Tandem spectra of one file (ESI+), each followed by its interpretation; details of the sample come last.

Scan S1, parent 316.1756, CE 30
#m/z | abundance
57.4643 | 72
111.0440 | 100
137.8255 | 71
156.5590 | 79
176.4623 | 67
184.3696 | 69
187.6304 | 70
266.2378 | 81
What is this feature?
Best ion formula, uncertain: C15H26NO6+. Another ion of the same compound would help confirm this. Much of the strong signal is not assigned to this ion. The spectrum may be mixed. Eluted at 740 s.

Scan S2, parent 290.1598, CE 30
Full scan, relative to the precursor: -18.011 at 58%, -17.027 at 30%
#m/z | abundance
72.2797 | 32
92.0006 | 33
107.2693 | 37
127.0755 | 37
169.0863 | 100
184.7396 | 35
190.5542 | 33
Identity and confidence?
Best ion formula, uncertain: C13H24NO6+. Much of the strong signal is not assigned to this ion. Eluted at 742 s.

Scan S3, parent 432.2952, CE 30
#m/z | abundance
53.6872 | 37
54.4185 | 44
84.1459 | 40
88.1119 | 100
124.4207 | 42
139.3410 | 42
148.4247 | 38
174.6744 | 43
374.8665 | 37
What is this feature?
Best ion formula, uncertain: C22H42NO7+. This scan alone may not settle the call. Much of the strong signal is not assigned to this ion. The spectrum may be mixed. Eluted at 743 s.

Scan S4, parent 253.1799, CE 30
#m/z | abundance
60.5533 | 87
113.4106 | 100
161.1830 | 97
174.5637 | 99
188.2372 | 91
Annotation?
Best ion formula, uncertain: C15H25O3+. This scan alone may not settle the call. Much of the strong signal is not assigned to this ion. The spectrum may be mixed. Eluted at 739 s.

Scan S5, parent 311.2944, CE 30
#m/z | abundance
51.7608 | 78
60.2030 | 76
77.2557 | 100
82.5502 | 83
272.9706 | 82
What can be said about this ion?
Best ion formula, uncertain: C20H39O2+. May be an in-source fragment. Much of the strong signal is not assigned to this ion. The spectrum may be mixed. Eluted at 742 s.

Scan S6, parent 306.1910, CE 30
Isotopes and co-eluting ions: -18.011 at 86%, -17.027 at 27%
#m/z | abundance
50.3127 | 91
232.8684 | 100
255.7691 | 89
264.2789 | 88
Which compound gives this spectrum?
Best ion formula, uncertain: C14H28NO6+. Another ion of the same compound would help confirm this. Much of the strong signal is not assigned to this ion. Eluted at 741 s.

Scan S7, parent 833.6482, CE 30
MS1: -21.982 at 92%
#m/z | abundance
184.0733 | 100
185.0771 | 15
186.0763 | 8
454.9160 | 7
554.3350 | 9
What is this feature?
Best ion formula, uncertain: C47H91N2NaO6P+. Another ion of the same compound would help confirm this. Estimated probability 0.63. Eluted at 743 s.

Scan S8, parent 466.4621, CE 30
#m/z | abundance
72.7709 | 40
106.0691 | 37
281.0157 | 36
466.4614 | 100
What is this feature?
Best ion formula, uncertain: C30H60NO2+. This scan alone may not settle the call. Much of the strong signal is not assigned to this ion. The spectrum may be mixed. Eluted at 743 s.

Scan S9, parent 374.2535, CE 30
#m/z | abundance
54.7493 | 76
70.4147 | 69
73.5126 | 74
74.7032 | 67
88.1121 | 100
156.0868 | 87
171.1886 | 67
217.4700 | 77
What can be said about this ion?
Best ion formula, uncertain: C19H36NO6+. This scan alone may not settle the call. Much of the strong signal is not assigned to this ion. The spectrum may be mixed. Eluted at 743 s.

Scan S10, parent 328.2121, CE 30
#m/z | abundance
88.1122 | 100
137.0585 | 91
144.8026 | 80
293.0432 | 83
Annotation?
Best ion formula, uncertain: C17H30NO5+. Another ion of the same compound would help confirm this. The spectrum may be mixed. Eluted at 740 s.

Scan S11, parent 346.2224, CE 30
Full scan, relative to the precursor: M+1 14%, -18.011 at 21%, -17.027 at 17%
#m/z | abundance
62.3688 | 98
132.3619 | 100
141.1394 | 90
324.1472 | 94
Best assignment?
Best ion formula, uncertain: C17H32NO6+. This scan alone may not settle the call. Much of the strong signal is not assigned to this ion. Eluted at 739 s.

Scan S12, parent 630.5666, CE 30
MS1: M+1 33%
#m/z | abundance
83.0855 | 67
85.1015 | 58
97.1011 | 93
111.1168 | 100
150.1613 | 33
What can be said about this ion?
Likely formula C37H72O6 ([M+NH4]+, ion C37H76NO6+). This scan alone may not settle the call. Estimated probability 0.89. Eluted at 742 s.
Chance of each structure for C37H72O6 [M+NH4]+: CC(CCCCCCCCCCCCCCCCCCCCCCCCCCCCC(=O)O)OC1OC(C)C(O)CC1O: 14%; none of these: 86%
Fragment ions: 83.0855 C6H11+; 85.1015 C6H13+; 97.1011 C7H13+; 111.1168 C8H15+

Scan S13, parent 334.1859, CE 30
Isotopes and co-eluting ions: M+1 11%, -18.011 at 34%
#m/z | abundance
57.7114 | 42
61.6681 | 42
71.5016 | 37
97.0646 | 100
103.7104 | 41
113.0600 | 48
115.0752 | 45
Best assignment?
Ion formula C15H28NO7+; adduct and structure open. Estimated probability 0.91. Eluted at 744 s.
Fragment ions: 97.0646 C6H9O+; 113.0600 C6H9O2+; 115.0752 C6H11O2+

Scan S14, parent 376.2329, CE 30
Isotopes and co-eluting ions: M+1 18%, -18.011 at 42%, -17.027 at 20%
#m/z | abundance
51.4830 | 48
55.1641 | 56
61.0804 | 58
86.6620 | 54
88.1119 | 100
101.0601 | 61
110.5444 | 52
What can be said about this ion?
Best ion formula, uncertain: C18H34NO7+. Much of the strong signal is not assigned to this ion. Eluted at 741 s.

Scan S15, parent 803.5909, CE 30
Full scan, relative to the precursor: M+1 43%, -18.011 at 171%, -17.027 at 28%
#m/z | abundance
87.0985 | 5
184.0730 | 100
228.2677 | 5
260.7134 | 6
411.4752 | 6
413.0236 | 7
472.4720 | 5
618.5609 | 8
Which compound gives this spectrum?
Best ion formula, uncertain: C43H84N2O9P+. Eluted at 739 s.
Fragment ions: 184.0730 C5H15NO4P+; 228.2677 C15H34N+; 472.4720 C29H62NO3+

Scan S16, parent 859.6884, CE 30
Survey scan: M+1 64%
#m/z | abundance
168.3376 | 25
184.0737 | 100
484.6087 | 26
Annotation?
Likely formula C48H92NO8P ([M+NH4]+, ion C48H96N2O8P+). This scan alone may not settle the call. Estimated probability 0.77. Eluted at 740 s.
Fragment ions: 184.0737 C5H15NO4P+

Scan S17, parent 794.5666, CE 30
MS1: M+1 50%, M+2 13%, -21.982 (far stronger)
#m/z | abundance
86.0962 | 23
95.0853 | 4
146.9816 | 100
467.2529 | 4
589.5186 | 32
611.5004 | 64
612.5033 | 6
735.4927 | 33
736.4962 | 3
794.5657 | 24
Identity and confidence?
Best ion formula, uncertain: C43H82NNaO8P+. Estimated probability 0.67. Eluted at 741 s.
Fragment ions: 86.0962 C5H12N+; 146.9816 C2H5NaO4P+; 589.5186 C38H69O4+; 735.4927 C40H73NaO8P+ loss of C3H9N; 794.5657 precursor

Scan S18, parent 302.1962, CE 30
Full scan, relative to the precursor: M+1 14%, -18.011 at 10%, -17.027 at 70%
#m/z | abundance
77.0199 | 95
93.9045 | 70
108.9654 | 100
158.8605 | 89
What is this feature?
Best ion formula, uncertain: C15H28NO5+. This scan alone may not settle the call. Much of the strong signal is not assigned to this ion. Eluted at 739 s.

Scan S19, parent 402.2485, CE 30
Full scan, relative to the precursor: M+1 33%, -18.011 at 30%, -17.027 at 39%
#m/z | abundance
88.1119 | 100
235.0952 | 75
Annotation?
Best ion formula, uncertain: C20H36NO7+. Another ion of the same compound would help confirm this. Estimated probability 0.75. Eluted at 741 s.
Fragment ions: 88.1119 C5H14N+

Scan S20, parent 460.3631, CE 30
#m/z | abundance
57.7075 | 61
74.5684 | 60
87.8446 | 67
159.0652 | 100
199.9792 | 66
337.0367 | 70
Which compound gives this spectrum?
Ion formula C25H50NO6+; adduct and structure open. This scan alone may not settle the call. Much of the strong signal is not assigned to this ion. The spectrum may be mixed. Eluted at 741 s.

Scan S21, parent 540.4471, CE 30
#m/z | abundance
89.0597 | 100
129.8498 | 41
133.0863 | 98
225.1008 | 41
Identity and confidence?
Best ion formula, uncertain: C28H62NO8+. Estimated probability 0.67. The spectrum may be mixed. Eluted at 740 s.
Chance of each structure for C28H58O8 [M+NH4]+: CCCCCCCCCCCCCCOCCOCCOCCOCCOCCOCCOCCO: 26%; none of these: 74%

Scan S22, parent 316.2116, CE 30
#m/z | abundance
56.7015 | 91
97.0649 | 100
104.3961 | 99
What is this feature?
Best ion formula, uncertain: C16H30NO5+. Another ion of the same compound would help confirm this. Much of the strong signal is not assigned to this ion. The spectrum may be mixed. Eluted at 742 s.

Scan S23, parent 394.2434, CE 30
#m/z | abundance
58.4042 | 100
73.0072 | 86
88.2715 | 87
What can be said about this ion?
Best ion formula, uncertain: C18H36NO8+. Another ion of the same compound would help confirm this. Much of the strong signal is not assigned to this ion. The spectrum may be mixed. Eluted at 741 s.

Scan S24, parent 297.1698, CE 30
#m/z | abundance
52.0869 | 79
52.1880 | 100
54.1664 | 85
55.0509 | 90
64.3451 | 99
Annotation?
Best ion formula, uncertain: C16H25O5+. Another ion of the same compound would help confirm this. Much of the strong signal is not assigned to this ion. The spectrum may be mixed. Eluted at 739 s.

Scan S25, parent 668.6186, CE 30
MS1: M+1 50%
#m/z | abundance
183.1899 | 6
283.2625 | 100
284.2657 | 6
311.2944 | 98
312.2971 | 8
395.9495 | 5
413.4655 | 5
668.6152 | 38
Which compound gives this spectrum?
Best ion formula, uncertain: C41H82NO5+. Eluted at 741 s.
Fragment ions: 283.2625 C18H35O2+; 311.2944 C20H39O2+; 668.6152 precursor

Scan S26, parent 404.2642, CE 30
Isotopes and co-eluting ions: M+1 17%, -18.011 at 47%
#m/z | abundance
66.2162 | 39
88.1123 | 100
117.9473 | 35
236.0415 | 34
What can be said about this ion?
Best ion formula, uncertain: C20H38NO7+. Another ion of the same compound would help confirm this. Much of the strong signal is not assigned to this ion. Eluted at 739 s.

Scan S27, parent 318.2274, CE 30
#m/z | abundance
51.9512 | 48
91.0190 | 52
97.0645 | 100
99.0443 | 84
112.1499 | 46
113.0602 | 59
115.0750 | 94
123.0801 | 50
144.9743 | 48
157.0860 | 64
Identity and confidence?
Best ion formula, uncertain: C16H32NO5+. Estimated probability 0.62. The spectrum may be mixed. Eluted at 741 s.
Fragment ions: 97.0645 C6H9O+; 99.0443 C5H7O2+; 113.0602 C6H9O2+; 115.0750 C6H11O2+; 123.0801 C8H11O+ loss of C8H21NO4; 157.0860 C8H13O3+ loss of C8H19NO2

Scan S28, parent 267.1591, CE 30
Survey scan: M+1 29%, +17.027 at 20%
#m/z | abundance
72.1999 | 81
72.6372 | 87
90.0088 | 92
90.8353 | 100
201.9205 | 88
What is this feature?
Ion formula C15H23O4+; adduct and structure open. This scan alone may not settle the call. Much of the strong signal is not assigned to this ion. Eluted at 741 s.

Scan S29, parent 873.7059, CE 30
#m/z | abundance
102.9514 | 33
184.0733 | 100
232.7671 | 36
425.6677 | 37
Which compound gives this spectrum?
Best ion formula, uncertain: C49H98N2O8P+. Eluted at 742 s.

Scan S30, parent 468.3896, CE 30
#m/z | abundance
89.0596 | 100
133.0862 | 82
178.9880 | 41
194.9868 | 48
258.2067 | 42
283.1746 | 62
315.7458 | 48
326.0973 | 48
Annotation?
Best ion formula, uncertain: C24H54NO7+. Estimated probability 0.57. Eluted at 740 s.
Chance of each structure for C24H50O7 [M+NH4]+: Hexaethylene glycol monododecyl ether, CCCCCCCCCCCCOCCOCCOCCOCCOCCOCCO: 39%; none of these: 61%
Fragment ions: 283.1746 C12H27O7+ loss of C12H27N

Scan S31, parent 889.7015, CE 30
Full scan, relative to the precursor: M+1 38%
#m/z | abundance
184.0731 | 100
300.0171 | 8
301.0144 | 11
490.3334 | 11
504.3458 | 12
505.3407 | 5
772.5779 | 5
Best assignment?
A weak lead: PS O-43:2, C49H94NO9P, [M+NH4]+. This scan alone may not settle the call. Estimated probability 0.67. Eluted at 743 s.
Fragment ions: 184.0731 C5H15NO4P+; 505.3407 C25H50N2O6P+

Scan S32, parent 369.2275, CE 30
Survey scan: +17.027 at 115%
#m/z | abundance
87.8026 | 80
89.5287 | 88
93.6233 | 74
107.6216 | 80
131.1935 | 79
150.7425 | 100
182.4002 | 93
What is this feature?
Best ion formula, uncertain: C20H33O6+. Another ion of the same compound would help confirm this. Much of the strong signal is not assigned to this ion. Eluted at 743 s.

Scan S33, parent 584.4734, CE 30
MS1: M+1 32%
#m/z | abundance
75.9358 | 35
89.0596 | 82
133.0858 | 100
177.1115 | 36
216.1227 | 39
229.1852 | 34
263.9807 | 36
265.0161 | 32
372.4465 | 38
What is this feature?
Best ion formula, uncertain: C30H66NO9+. Estimated probability 0.55. Eluted at 740 s.
Fragment ions: 89.0596 C4H9O2+; 133.0858 C6H13O3+; 177.1115 C8H17O4+; 216.1227 C10H18NO4+

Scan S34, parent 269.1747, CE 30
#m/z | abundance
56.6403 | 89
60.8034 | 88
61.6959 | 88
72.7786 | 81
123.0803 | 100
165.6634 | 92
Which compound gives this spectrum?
Best ion formula, uncertain: C15H25O4+. Another ion of the same compound would help confirm this. Much of the strong signal is not assigned to this ion. The spectrum may be mixed. Eluted at 743 s.

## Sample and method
Organism: Caenorhabditis elegans
Mass spectrometer: Thermo Orbitrap ID-X Tribrid
Time: day 1 adult
Method: positive mode lipidomics, C18
Genotype: osm-8(dr170) mutant
Material: whole worms (day 1 adults)
Medium: NGM plates with OP50, 51 mM NaCl
This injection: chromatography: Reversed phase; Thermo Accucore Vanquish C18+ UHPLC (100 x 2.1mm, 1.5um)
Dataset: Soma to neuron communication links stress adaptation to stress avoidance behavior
